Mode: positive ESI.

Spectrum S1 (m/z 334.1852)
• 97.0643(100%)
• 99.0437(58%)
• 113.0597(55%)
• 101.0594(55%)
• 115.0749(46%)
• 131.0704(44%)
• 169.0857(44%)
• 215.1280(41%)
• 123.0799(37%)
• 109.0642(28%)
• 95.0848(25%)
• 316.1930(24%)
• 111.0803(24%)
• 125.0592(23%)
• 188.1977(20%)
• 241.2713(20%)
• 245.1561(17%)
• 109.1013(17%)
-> Tentative composition C15H28NO7+. This spectrum alone may not be enough to confirm it. Eluted at 8.6 min.
Peak assignments: 95.0848: C7H11+; 97.0643: C6H9O+; 99.0437: C5H7O2+; 101.0594: C5H9O2+; 109.0642: C7H9O+; 109.1013: C8H13+; 111.0803: C7H11O+; 113.0597: C6H9O2+; 115.0749: C6H11O2+; 123.0799: C8H11O+; 125.0592: C7H9O2+; 131.0704: C6H11O3+; 169.0857: C9H13O3+; 215.1280: C11H19O4+

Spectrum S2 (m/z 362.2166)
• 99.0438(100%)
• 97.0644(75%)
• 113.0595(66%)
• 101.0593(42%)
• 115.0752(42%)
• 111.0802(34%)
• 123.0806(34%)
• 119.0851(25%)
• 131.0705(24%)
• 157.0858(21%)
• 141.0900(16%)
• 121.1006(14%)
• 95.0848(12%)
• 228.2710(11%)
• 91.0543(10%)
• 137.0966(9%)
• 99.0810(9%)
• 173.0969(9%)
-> Ion C17H32NO7+, likely [M+NH4]+ of C17H28O7; structure open. Eluted at 8.7 min.
Peak assignments: 91.0543: C7H7+; 95.0848: C7H11+; 97.0644: C6H9O+; 99.0438: C5H7O2+; 99.0810: C6H11O+; 101.0593: C5H9O2+; 111.0802: C7H11O+; 113.0595: C6H9O2+; 115.0752: C6H11O2+; 119.0851: C9H11+; 121.1006: C9H13+; 123.0806: C8H11O+; 131.0705: C6H11O3+; 137.0966: C9H13O+; 141.0900: C8H13O2+; 157.0858: C8H13O3+

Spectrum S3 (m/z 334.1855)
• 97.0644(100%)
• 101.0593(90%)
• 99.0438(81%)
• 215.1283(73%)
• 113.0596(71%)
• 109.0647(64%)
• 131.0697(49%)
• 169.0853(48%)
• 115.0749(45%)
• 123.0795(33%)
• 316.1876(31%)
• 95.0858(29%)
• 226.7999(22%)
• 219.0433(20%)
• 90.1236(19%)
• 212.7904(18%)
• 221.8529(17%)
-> Tentative composition C15H28NO7+. This spectrum alone may not be enough to confirm it. Eluted at 8.4 min.
Peak assignments: 95.0858: C7H11+; 97.0644: C6H9O+; 99.0438: C5H7O2+; 101.0593: C5H9O2+; 109.0647: C7H9O+; 113.0596: C6H9O2+; 115.0749: C6H11O2+; 123.0795: C8H11O+; 131.0697: C6H11O3+; 169.0853: C9H13O3+; 215.1283: C11H19O4+

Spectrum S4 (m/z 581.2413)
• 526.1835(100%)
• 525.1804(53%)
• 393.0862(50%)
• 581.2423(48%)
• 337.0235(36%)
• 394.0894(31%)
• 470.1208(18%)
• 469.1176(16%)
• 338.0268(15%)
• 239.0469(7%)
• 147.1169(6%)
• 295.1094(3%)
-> Mass differences fit C4H8 to 525.1804. Small ions: 147.1169 C11H15+. Eluted at 8.0 min.

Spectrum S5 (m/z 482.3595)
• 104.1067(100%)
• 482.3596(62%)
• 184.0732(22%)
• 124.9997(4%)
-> Likely the lipid LPC O-16:0 (C24H52NO6P, [M+H]+). Eluted at 8.3 min.
Peak assignments: 104.1067: C5H14NO+; 124.9997: C2H6O4P+; 184.0732: C5H15NO4P+; 482.3596: C24H53NO6P+ (precursor)

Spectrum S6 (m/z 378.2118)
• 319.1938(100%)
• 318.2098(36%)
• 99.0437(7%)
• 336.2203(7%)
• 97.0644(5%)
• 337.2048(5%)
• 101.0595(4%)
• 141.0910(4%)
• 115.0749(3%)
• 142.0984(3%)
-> Tentative composition C17H32NO8+. This spectrum alone may not be enough to confirm it. Some main peaks are unassigned, so the spectrum may be mixed. Eluted at 8.4 min.

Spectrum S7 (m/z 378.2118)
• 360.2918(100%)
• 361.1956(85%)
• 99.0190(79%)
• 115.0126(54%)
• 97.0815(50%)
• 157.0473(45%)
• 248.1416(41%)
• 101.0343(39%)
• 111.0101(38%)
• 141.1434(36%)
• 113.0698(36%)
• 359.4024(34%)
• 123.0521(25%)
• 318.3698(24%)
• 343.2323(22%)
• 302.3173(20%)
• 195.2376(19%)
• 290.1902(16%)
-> Small ions: 101.0343 C3H5N2O2+, 99.0190 C3H3N2O2+. Eluted at 8.1 min.

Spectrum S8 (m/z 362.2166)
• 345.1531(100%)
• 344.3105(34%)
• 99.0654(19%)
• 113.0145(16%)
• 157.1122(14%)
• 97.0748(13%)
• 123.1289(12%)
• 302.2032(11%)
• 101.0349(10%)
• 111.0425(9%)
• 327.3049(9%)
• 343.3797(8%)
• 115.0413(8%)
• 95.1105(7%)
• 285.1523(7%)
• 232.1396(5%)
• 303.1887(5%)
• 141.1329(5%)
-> Composition C17H32NO7+; not identified further. This scan alone may not settle the call. Eluted at 8.7 min.

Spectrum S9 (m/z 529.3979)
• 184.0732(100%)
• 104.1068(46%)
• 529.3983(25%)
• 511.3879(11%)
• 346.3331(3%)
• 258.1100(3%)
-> Tentative formulas, best first: C32H53N2O4+ 0.79. The first would be C32H52N2O4 as [M+H]+. Under C32H53N2O4+: fragment formulas: 511.3879 C32H51N2O3+, 104.1068 C5H14NO+. Mass differences fit H2O to 511.3879. Eluted at 7.9 min.

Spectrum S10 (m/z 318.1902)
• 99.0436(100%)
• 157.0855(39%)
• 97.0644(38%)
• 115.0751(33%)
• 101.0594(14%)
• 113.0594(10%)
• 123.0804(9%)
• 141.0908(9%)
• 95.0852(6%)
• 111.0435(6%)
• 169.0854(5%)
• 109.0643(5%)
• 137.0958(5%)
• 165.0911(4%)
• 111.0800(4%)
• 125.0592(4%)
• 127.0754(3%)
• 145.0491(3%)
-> Ion C15H28NO6+, likely [M+NH4]+ of C15H24O6; structure open. Eluted at 8.6 min.
Candidates for C15H24O6 [M+NH4]+, with the chance of each: CC=COC1C(C2COC(C)(C)O2)OC2OC(C)(C)OC21, p=11%; none of these, p=89%
Peak assignments: 95.0852: C7H11+; 97.0644: C6H9O+; 99.0436: C5H7O2+; 101.0594: C5H9O2+; 109.0643: C7H9O+; 111.0435: C6H7O2+; 113.0594: C6H9O2+; 115.0751: C6H11O2+; 123.0804: C8H11O+; 137.0958: C9H13O+; 141.0908: C8H13O2+; 157.0855: C8H13O3+; 169.0854: C9H13O3+

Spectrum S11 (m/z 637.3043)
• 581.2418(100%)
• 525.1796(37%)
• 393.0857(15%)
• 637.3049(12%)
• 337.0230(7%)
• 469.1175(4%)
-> Tentative composition C33H51O8P2+. Another ion of the same compound would help confirm this. Eluted at 8.0 min.
Peak assignments: 337.0230: C11H15O8P2+; 393.0857: C15H23O8P2+; 469.1175: C21H27O8P2+; 525.1796: C25H35O8P2+; 581.2418: C29H43O8P2+; 637.3049: C33H51O8P2+ (precursor)

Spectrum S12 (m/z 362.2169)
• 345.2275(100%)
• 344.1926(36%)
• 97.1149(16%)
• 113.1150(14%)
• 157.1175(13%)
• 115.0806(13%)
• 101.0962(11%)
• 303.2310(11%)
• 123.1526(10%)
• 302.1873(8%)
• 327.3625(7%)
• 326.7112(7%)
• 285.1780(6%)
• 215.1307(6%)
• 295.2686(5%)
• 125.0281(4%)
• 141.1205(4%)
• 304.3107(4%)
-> Composition C17H32NO7+; not identified further. This scan alone may not settle the call. Eluted at 8.2 min.

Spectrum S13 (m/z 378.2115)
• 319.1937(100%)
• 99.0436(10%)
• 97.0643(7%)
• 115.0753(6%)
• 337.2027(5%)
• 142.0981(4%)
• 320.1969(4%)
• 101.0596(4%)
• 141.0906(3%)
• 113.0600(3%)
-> Tentative composition C17H32NO8+. This spectrum alone may not be enough to confirm it. Some main peaks are unassigned, so the spectrum may be mixed. Eluted at 8.2 min.

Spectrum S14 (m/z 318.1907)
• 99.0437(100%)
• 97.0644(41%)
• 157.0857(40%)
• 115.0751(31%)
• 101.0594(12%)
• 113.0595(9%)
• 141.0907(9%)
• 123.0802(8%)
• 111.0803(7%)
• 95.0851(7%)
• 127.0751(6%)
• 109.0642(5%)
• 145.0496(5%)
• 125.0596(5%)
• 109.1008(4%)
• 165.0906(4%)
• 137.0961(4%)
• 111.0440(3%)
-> Ion C15H28NO6+, likely [M+NH4]+ of C15H24O6; structure open. Eluted at 8.4 min.
Candidates for C15H24O6 [M+NH4]+, with the chance of each: CC=COC1C(C2COC(C)(C)O2)OC2OC(C)(C)OC21, p=11%; none of these, p=89%
Peak assignments: 95.0851: C7H11+; 97.0644: C6H9O+; 99.0437: C5H7O2+; 101.0594: C5H9O2+; 109.0642: C7H9O+; 109.1008: C8H13+; 111.0803: C7H11O+; 113.0595: C6H9O2+; 115.0751: C6H11O2+; 123.0802: C8H11O+; 125.0596: C7H9O2+; 127.0751: C7H11O2+; 141.0907: C8H13O2+; 145.0496: C6H9O4+; 157.0857: C8H13O3+

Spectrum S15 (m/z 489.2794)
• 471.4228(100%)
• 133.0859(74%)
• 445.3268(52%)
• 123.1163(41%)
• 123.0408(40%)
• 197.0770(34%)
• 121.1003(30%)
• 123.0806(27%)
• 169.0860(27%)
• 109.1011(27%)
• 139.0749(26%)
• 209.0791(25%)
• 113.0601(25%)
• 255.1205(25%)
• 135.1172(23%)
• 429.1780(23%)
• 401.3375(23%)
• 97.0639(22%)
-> Tentative composition C26H42NaO7+. This scan alone may not settle the call. Eluted at 8.7 min.
Peak assignments: 97.0639: C6H9O+; 109.1011: C8H13+; 113.0601: C6H9O2+; 121.1003: C9H13+; 123.0408: C5H8NaO2+; 123.0806: C8H11O+; 123.1163: C9H15+; 135.1172: C10H15+; 139.0749: C8H11O2+; 169.0860: C9H13O3+; 209.0791: C9H14NaO4+; 255.1205: C11H20NaO5+

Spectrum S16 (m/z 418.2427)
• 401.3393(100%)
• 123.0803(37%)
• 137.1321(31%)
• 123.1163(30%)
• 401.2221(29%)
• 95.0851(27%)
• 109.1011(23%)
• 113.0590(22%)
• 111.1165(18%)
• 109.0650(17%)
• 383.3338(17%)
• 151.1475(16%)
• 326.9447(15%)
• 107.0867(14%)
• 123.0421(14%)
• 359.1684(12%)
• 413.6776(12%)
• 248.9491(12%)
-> Small ions: 151.1475 C11H19+, 137.1321 C10H17+, 123.1163 C9H15+, 123.0803 C8H11O+, 111.1165 C8H15+, 109.1011 C8H13+, 109.0650 C7H9O+, 95.0851 C7H11+. Eluted at 8.5 min.

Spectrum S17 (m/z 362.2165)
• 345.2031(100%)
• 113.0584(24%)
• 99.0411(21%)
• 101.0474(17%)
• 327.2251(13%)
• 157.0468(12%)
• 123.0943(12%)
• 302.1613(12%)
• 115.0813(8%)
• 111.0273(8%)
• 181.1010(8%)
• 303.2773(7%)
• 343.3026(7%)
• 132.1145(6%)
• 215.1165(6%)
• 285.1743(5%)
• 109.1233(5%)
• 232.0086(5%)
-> Composition C17H32NO7+; not identified further. This scan alone may not settle the call. Eluted at 8.6 min.

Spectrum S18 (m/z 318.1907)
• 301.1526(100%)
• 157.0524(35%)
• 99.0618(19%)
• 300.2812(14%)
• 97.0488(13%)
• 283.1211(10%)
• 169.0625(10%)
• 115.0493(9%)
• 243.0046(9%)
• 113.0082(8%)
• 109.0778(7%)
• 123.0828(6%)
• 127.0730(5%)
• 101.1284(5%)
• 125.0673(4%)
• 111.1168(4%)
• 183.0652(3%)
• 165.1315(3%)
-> Composition C15H28NO6+; not identified further. This scan alone may not settle the call. Eluted at 8.4 min.

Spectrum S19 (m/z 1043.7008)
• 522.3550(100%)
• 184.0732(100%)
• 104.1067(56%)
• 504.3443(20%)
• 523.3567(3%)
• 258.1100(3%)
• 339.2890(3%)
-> Composition C52H105N2O14P2+; not identified further. Likely class: Glycerophospholipids. Eluted at 7.8 min.
Peak assignments: 104.1067: C5H14NO+; 184.0732: C5H15NO4P+; 504.3443: C26H51NO6P+

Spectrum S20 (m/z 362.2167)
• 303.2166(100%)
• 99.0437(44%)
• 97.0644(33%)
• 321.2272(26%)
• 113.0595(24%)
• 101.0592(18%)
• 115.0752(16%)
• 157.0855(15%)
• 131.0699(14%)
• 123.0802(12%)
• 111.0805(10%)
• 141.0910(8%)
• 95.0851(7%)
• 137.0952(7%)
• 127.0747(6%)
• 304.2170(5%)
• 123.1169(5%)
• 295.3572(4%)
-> Ion C17H32NO7+, likely [M+NH4]+ of C17H28O7; structure open. This scan alone may not settle the call. Eluted at 8.4 min.
Peak assignments: 95.0851: C7H11+; 97.0644: C6H9O+; 99.0437: C5H7O2+; 101.0592: C5H9O2+; 111.0805: C7H11O+; 113.0595: C6H9O2+; 115.0752: C6H11O2+; 123.0802: C8H11O+; 123.1169: C9H15+; 127.0747: C7H11O2+; 131.0699: C6H11O3+; 137.0952: C9H13O+; 141.0910: C8H13O2+; 157.0855: C8H13O3+; 303.2166: C16H31O5+

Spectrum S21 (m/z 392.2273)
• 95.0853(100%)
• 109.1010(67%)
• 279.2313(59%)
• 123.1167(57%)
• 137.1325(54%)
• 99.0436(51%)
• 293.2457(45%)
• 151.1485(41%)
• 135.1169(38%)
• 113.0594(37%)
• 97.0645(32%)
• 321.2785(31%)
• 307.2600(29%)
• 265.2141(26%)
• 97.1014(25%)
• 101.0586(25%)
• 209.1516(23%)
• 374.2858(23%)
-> Tentative composition C18H34NO8+. This scan alone may not settle the call. Eluted at 8.6 min.
Peak assignments: 95.0853: C7H11+; 97.0645: C6H9O+; 97.1014: C7H13+; 99.0436: C5H7O2+; 101.0586: C5H9O2+; 109.1010: C8H13+; 113.0594: C6H9O2+; 123.1167: C9H15+; 135.1169: C10H15+; 137.1325: C10H17+; 151.1485: C11H19+

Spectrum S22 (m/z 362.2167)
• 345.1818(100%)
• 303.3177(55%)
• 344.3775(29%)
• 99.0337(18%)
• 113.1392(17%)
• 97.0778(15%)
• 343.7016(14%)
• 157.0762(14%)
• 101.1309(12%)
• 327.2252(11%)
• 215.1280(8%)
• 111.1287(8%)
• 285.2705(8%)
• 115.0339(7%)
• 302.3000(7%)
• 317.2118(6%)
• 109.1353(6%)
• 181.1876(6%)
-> Composition C17H32NO7+; not identified further. This scan alone may not settle the call. Eluted at 8.4 min.

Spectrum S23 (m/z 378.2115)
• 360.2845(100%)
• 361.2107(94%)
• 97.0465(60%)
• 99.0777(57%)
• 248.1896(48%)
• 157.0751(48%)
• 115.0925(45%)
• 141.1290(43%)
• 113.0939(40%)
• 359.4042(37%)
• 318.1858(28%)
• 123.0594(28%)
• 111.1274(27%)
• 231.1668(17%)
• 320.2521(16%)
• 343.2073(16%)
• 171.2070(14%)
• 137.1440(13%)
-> Tentative composition C17H32NO8+. This scan alone may not settle the call. Eluted at 8.7 min.

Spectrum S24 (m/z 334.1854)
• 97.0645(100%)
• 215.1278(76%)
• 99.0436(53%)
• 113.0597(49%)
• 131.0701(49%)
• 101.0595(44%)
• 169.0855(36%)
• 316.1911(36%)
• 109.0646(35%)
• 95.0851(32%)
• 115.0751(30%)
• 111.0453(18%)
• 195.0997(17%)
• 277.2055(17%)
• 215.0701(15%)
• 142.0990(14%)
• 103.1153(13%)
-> Tentative composition C15H28NO7+. This spectrum alone may not be enough to confirm it. Eluted at 8.2 min.
Peak assignments: 95.0851: C7H11+; 97.0645: C6H9O+; 99.0436: C5H7O2+; 101.0595: C5H9O2+; 109.0646: C7H9O+; 113.0597: C6H9O2+; 115.0751: C6H11O2+; 131.0701: C6H11O3+; 169.0855: C9H13O3+; 215.1278: C11H19O4+

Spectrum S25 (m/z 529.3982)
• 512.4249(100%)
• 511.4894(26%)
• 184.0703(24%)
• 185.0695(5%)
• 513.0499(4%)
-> Tentative composition C32H53N2O4+. This scan alone may not settle the call. Some main peaks are unassigned, so the spectrum may be mixed. Eluted at 7.9 min.

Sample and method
Mass spectrometer: LTQ Velos ETD
Study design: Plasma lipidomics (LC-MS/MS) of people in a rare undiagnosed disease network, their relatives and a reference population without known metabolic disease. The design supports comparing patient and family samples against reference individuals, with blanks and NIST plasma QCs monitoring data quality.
Run type: pooled QC
Method: LC-MS/MS lipidomics positive mode
Title: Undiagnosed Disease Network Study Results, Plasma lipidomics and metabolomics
